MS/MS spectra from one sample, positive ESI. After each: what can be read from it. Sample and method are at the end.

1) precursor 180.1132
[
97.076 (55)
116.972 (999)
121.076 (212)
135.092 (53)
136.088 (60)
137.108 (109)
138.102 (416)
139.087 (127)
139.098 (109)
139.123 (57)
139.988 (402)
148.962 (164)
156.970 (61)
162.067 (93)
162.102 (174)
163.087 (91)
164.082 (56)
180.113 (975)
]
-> Ion formula C9H14N3O+; adduct and structure open. This scan alone may not settle the call. tR 704 s.

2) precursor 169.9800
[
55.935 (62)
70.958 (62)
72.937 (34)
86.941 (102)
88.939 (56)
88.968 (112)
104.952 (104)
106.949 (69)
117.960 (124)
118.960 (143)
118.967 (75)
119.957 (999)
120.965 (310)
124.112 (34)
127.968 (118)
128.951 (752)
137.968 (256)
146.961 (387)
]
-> Likely inorganic or metal-containing ion. tR 711 s.

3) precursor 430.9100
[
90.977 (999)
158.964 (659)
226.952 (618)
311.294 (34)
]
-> Likely inorganic or metal-containing ion. tR 708 s.

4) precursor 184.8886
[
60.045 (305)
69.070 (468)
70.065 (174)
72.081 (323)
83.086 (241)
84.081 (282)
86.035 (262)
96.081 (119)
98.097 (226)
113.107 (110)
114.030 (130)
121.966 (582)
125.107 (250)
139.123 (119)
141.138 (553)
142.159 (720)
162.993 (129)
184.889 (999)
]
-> Unknown. tR 706 s.

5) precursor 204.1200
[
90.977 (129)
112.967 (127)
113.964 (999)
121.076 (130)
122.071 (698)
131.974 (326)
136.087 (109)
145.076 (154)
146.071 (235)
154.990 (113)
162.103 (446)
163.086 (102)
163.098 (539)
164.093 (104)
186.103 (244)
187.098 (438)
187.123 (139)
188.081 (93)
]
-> Unknown. tR 707 s.

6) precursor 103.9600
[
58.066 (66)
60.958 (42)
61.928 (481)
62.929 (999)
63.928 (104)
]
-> Likely inorganic or metal-containing ion. tR 711 s.

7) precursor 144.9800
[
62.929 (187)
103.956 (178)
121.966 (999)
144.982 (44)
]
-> Likely inorganic or metal-containing ion. This scan alone may not settle the call. tR 705 s.

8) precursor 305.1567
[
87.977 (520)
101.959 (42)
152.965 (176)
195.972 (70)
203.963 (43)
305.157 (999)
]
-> [M+Na]+ of C12H26O7; best candidate, uncertain: Hexaethylene glycol, OCCOCCOCCOCCOCCOCCO. Likely class: Organooxygen compounds. This ion alone may not settle the call. tR 703 s.

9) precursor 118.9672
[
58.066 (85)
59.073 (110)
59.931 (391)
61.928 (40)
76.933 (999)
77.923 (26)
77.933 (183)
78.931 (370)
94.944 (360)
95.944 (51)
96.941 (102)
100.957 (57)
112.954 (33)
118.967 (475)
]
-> Likely inorganic or metal-containing ion. tR 711 s.

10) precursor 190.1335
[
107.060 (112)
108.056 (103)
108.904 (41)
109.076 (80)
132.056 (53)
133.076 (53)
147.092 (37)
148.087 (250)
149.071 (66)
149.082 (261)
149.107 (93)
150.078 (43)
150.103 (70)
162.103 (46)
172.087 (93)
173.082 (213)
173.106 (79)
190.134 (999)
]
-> Ion formula probably C11H16N3+. This scan alone may not settle the call. tR 707 s.
Peak assignments: 190.134: precursor | 162.103: C9H12N3+ loss of C2H4 | 150.103: C8H12N3+ loss of C3H4 | 149.107: C9H13N2+ loss of C2H3N | 148.087: C8H10N3+ loss of C3H6 | 147.092: C9H11N2+ loss of C2H5N | 133.076: C8H9N2+ loss of C3H7N | 132.056: C7H6N3+ loss of C4H10 | 109.076: C6H9N2+ loss of C5H7N | 108.056: C5H6N3+ loss of C6H10 | 107.060: C6H7N2+ loss of C5H9N

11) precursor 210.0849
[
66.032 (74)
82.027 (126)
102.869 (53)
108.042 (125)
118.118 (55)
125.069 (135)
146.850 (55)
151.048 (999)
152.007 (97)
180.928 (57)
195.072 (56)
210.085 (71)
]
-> Ion formula probably C7H13N3NaO3+. tR 702 s.
Peak assignments: 210.085: precursor | 152.007: C3H3N3NaO3+ loss of C4H10 | 151.048: C5H8N2NaO2+ loss of C2H5NO | 125.069: C4H10N2NaO+ loss of C3H3NO2 | 108.042: C4H7NNaO+ | 82.027: C2H5NNaO+ | 66.032: C2H5NNa+
Possible structures for C7H13N3O3 [M+Na]+ (probability): 0.17 CC(=O)NC(=O)NC(C)NC(C)=O (in silico) | 0.83 not listed

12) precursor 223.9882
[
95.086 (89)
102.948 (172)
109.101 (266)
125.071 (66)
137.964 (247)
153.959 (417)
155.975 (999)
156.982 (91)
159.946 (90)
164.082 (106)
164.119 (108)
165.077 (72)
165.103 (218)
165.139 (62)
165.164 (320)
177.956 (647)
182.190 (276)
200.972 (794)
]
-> Likely inorganic or metal-containing ion. tR 707 s.

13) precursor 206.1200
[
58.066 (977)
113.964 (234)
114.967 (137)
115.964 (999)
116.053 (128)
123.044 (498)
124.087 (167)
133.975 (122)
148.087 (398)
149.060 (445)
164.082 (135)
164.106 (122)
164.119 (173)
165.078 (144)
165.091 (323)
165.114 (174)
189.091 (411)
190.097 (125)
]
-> Low-mass fragments fit 58.066 C3H8N+. tR 704 s.

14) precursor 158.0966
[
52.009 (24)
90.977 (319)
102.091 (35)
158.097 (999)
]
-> Likely inorganic or metal-containing ion. This scan alone may not settle the call. tR 688 s.

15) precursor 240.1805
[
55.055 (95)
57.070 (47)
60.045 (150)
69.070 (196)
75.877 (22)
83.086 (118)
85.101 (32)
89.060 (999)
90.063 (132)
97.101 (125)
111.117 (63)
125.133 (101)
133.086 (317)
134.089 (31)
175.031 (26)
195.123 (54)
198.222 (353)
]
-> [M+NH4]+ of C10H22O5; best candidate, uncertain: 3,6,9,12-Tetraoxatetradecan-1-ol, CCOCCOCCOCCOCCO. tR 705 s.
Peak assignments: 195.123: C8H19O5+ loss of C2H7N | 125.133: C9H17+ | 111.117: C8H15+ | 97.101: C7H13+ | 89.060: C4H9O2+ | 83.086: C6H11+ | 69.070: C5H9+ | 57.070: C4H9+ | 55.055: C4H7+
Possible structures for C10H22O5 [M+NH4]+ (probability): 0.54 3,6,9,12-Tetraoxatetradecan-1-ol, CCOCCOCCOCCOCCO | 0.46 not listed

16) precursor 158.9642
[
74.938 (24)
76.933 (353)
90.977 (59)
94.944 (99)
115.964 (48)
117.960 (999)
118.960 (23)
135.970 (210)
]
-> Likely inorganic or metal-containing ion. tR 709 s.

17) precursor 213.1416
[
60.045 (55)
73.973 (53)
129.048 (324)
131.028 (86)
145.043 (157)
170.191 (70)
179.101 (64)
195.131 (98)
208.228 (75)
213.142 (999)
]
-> Losses from the precursor: H2O to 195.131. tR 702 s.

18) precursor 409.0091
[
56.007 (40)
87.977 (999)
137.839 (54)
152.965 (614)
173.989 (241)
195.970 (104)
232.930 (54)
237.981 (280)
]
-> Likely inorganic or metal-containing ion. tR 696 s.

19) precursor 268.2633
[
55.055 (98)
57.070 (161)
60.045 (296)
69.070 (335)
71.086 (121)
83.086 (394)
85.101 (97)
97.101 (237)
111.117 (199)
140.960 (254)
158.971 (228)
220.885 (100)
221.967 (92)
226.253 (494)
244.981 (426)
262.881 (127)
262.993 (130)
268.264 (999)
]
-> Ion C17H34NO+, likely [M+H]+ of C17H33NO; structure open. tR 709 s.
Peak assignments: 268.264: precursor | 226.253: C15H32N+ loss of C2H2O | 111.117: C8H15+ | 97.101: C7H13+ | 85.101: C6H13+ | 83.086: C6H11+ | 71.086: C5H11+ | 69.070: C5H9+ | 60.045: C2H6NO+ | 57.070: C4H9+ | 55.055: C4H7+
Possible structures for C17H33NO [M+H]+ (probability): 0.26 N-[(E)-pentadec-2-enyl]acetamide, CCCCCCCCCCCCC=CCNC(C)=O | 0.74 not listed

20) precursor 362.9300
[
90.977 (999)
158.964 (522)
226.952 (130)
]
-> Reads as salt cluster ion (C2H9O10SNa6+). tR 708 s.

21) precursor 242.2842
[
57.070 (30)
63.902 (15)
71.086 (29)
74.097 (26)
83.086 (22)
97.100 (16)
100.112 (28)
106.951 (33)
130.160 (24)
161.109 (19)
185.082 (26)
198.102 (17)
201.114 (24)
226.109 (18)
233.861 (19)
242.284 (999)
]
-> Ion formula C16H36N+; adduct and structure open. Likely class: Organonitrogen compounds. tR 708 s.
Peak assignments: 242.284: precursor | 130.160: C8H20N+ | 100.112: C6H14N+ | 97.100: C7H13+ | 83.086: C6H11+ | 74.097: C4H12N+ | 71.086: C5H11+ | 57.070: C4H9+

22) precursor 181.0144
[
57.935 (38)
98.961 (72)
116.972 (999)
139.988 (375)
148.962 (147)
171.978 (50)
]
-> Likely inorganic or metal-containing ion. tR 698 s.

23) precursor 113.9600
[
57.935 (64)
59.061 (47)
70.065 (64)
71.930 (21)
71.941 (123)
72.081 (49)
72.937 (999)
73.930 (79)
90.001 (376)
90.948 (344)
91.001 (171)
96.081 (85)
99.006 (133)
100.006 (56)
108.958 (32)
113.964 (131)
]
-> Likely inorganic or metal-containing ion. This scan alone may not settle the call. tR 709 s.

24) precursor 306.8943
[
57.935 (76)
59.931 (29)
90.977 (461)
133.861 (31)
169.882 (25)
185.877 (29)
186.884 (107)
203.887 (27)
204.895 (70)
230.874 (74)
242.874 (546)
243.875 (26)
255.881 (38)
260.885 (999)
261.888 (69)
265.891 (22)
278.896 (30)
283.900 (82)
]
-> Likely inorganic or metal-containing ion. tR 710 s.

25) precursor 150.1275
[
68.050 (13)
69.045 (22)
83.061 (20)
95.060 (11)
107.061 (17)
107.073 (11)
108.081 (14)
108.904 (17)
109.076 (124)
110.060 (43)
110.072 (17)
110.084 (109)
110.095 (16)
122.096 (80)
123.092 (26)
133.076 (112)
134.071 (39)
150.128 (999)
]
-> Ion formula C10H16N+; adduct and structure open. tR 706 s.

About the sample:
Sample origin: Mus musculus
MS platform: Q Exactive
Preparation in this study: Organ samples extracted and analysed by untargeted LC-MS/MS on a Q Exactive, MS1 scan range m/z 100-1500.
Run details: sex: female; material: spleen
Data set: ABX 3D Mouse Plates 22-28
